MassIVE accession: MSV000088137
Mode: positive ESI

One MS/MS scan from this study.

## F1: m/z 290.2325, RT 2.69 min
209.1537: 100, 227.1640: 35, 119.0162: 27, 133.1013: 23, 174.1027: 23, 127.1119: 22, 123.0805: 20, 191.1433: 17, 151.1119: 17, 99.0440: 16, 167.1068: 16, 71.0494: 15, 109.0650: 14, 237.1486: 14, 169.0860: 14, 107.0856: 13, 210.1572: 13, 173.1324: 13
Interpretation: Ion C15H32NO4+, likely [M+NH4]+ of C15H28O4; structure open.
Peak assignments: 71.0494 = C4H7O+ | 99.0440 = C5H7O2+ | 107.0856 = C8H11+ | 109.0650 = C7H9O+ | 123.0805 = C8H11O+ | 127.1119 = C8H15O+ | 133.1013 = C10H13+ | 151.1119 = C10H15O+ | 173.1324 = C13H17+ | 191.1433 = C13H19O+ | 209.1537 = C13H21O2+ | 227.1640 = C13H23O3+
